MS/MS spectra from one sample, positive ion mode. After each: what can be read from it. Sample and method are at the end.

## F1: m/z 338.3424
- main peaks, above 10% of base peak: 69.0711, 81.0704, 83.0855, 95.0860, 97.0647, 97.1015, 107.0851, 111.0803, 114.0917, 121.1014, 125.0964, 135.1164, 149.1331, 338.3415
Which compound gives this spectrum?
A weak lead: FA 22:1 amide, C22H43NO, [M+H]+. Confidence 0.97. Retention time: 9.6 min.
Peak formulas, by exact mass: 69.0711: C5H9+; 81.0704: C6H9+; 83.0855: C6H11+; 95.0860: C7H11+; 97.0647: C6H9O+; 97.1015: C7H13+; 107.0851: C8H11+; 111.0803: C7H11O+; 114.0917: C6H12NO+; 121.1014: C9H13+; 125.0964: C8H13O+; 135.1164: C10H15+; 149.1331: C11H17+ (loss of C11H27NO); 338.3415: precursor

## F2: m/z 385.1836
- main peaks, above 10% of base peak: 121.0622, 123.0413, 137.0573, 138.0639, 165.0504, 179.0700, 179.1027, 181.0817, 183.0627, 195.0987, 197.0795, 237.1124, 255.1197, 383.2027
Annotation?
Best ion formula, uncertain: C17H30NaO8+. Confidence 0.60. Retention time: 9.9 min.
Peak formulas, by exact mass: 183.0627: C7H12NaO4+

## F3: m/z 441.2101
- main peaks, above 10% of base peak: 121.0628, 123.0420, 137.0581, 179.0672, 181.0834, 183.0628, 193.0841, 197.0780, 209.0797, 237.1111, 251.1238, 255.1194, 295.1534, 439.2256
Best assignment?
C20H34NaO9+; most likely C20H34O9 as [M+Na]+. No structure assigned. A better scan would help confirm this. Confidence 0.79. Retention time: 10.1 min.
Peak formulas, by exact mass: 183.0628: C7H12NaO4+; 251.1238: C12H20NaO4+ (loss of C8H14O5)

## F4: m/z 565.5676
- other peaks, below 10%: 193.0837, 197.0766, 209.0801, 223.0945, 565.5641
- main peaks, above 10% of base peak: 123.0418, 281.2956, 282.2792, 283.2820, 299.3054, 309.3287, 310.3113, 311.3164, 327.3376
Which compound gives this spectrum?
Likely N-[2-(hexadecanoylamino)ethyl]octadecanamide, CCCCCCCCCCCCCCCCCC(=O)NCCNC(=O)CCCCCCCCCCCCCCC or a close isomer (C36H72N2O2, [M+H]+). Confidence 0.70. Retention time: 9.1 min.
Possible structures for C36H72N2O2 [M+H]+ (probability): N-[2-(hexadecanoylamino)ethyl]octadecanamide, CCCCCCCCCCCCCCCCCC(=O)NCCNC(=O)CCCCCCCCCCCCCCC, p=0.70; something else, p=0.30
Peak formulas, by exact mass: 281.2956: C18H37N2+; 282.2792: C18H36NO+; 299.3054: C18H39N2O+; 309.3287: C20H41N2+; 310.3113: C20H40NO+; 327.3376: C20H43N2O+; 565.5641: precursor

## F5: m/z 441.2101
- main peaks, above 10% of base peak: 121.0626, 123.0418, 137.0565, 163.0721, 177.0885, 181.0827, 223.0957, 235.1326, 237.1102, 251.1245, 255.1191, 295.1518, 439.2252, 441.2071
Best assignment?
C20H34NaO9+; most likely C20H34O9 as [M+Na]+. No structure assigned. A better scan would help confirm this. Confidence 0.77. Retention time: 9.6 min.
Peak formulas, by exact mass: 163.0721: C8H12NaO2+; 177.0885: C9H14NaO2+; 251.1245: C12H20NaO4+ (loss of C8H14O5); 441.2071: precursor

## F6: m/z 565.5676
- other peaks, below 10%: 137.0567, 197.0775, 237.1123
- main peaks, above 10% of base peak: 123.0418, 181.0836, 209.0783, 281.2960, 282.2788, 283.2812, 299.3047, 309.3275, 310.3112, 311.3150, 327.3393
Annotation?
Likely N-[2-(hexadecanoylamino)ethyl]octadecanamide, CCCCCCCCCCCCCCCCCC(=O)NCCNC(=O)CCCCCCCCCCCCCCC or a close isomer (C36H72N2O2, [M+H]+). Confidence 0.74. Retention time: 9.3 min.
Possible structures for C36H72N2O2 [M+H]+ (probability): N-[2-(hexadecanoylamino)ethyl]octadecanamide, CCCCCCCCCCCCCCCCCC(=O)NCCNC(=O)CCCCCCCCCCCCCCC, p=0.74; something else, p=0.26
Peak formulas, by exact mass: 281.2960: C18H37N2+; 282.2788: C18H36NO+; 299.3047: C18H39N2O+; 309.3275: C20H41N2+; 310.3112: C20H40NO+; 327.3393: C20H43N2O+

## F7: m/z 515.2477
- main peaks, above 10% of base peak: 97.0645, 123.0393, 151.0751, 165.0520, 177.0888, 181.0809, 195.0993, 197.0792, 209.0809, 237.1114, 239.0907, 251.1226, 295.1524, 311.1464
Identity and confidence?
C23H40NaO11+; most likely C23H40O11 as [M+Na]+. No structure assigned. A better scan would help confirm this. Confidence 0.70. Retention time: 7.1 min.
Peak formulas, by exact mass: 97.0645: C6H9O+; 151.0751: C9H11O2+; 177.0888: C9H14NaO2+

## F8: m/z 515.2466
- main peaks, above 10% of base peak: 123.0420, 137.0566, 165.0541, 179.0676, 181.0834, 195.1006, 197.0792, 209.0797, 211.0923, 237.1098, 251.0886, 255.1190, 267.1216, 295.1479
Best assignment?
Best ion formula, uncertain: C21H35N6O9+. The call may need more than this one scan. Confidence 0.68. Retention time: 10.0 min.

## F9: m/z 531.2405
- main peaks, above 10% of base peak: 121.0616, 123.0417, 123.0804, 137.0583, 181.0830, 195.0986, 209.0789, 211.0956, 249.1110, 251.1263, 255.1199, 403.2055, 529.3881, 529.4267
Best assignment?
Best ion formula, uncertain: C25H39O12+. A better scan would help confirm this. Much of the strong signal is not assigned to this ion. Retention time: 8.5 min.

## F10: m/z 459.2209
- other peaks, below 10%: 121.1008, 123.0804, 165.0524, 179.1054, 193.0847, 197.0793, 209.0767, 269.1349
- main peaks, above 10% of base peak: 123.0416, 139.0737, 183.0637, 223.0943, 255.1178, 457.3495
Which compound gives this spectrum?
Probably not a sample metabolite as such: magnesium adduct ion, MgC16H38N3O8Cl+. A better scan would help confirm this. Confidence 0.82. Retention time: 7.8 min.

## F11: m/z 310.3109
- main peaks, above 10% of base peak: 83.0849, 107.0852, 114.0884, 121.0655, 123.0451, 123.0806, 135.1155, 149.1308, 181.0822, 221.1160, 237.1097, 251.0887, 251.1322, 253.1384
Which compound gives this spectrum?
Best ion formula, uncertain: C20H40NO+. Possibly formed in the source. Much of the strong signal is not assigned to this ion. Retention time: 9.2 min.

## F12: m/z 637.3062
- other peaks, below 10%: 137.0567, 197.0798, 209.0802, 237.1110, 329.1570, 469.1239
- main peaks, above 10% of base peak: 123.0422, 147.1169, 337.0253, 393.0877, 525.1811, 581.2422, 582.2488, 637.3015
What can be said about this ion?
Best ion formula, uncertain: C33H51O8P2+. Confidence 0.58. Retention time: 8.2 min.
Possible structures for C33H50O8P2 [M+H]+ (probability): CC(C)(C)c1ccc(OP2(=O)OCC3(CO2)COP(=O)(Oc2ccc(C(C)(C)C)cc2C(C)(C)C)OC3)c(C(C)(C)C)c1, p=0.47; something else, p=0.53
Peak formulas, by exact mass: 147.1169: C11H15+; 393.0877: C15H23O8P2+; 525.1811: C25H35O8P2+ (loss of C8H16); 581.2422: C29H43O8P2+ (loss of C4H8); 637.3015: precursor

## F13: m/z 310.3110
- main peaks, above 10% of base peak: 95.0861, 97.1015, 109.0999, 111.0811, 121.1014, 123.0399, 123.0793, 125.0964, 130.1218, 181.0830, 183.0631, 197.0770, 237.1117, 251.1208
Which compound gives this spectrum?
Best ion formula, uncertain: C20H40NO+. Possibly formed in the source. Retention time: 9.2 min.

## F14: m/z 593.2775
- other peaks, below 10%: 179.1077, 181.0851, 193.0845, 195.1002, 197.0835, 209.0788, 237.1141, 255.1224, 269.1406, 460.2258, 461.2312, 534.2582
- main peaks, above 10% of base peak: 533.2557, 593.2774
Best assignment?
Best ion formula, uncertain: C32H42NaO9+. A better scan would help confirm this. Confidence 0.64. Retention time: 8.2 min.
Peak formulas, by exact mass: 179.1077: C11H15O2+; 269.1406: C14H21O5+; 533.2557: C32H37O7+ (loss of H5NaO2); 593.2774: precursor

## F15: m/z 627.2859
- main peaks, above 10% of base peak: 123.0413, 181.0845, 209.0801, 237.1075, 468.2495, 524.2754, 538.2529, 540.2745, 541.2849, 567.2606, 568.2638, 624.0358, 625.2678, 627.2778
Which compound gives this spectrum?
Best ion formula, uncertain: C35H39N4O7+. A better scan would help confirm this. Confidence 0.70. Retention time: 7.9 min.
Possible structures for C35H38N4O7 [M+H]+ (probability): CCC1c2cc3[nH]c4c(c3C)C(=O)C(O)(C(=O)OC)c4c3nc(cc4[nH]c(cc(n2)C1C)c(C(C)=O)c4C)C(C)C3CCC(=O)O, p=0.25; something else, p=0.75
Peak formulas, by exact mass: 468.2495: C26H34N3O5+ (loss of C9H5NO2); 538.2529: C29H36N3O7+ (loss of C6H3N); 541.2849: C32H37N4O4+ (loss of C3H2O3); 567.2606: C33H35N4O5+ (loss of C2H4O2); 627.2778: precursor

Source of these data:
Organism or sample type: Ceratotherium simum simum
Instrument: maXis
Preparation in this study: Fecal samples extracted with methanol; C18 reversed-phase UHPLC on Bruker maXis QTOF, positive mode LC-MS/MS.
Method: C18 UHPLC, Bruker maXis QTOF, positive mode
Extract: methanol
Material: feces
Dataset: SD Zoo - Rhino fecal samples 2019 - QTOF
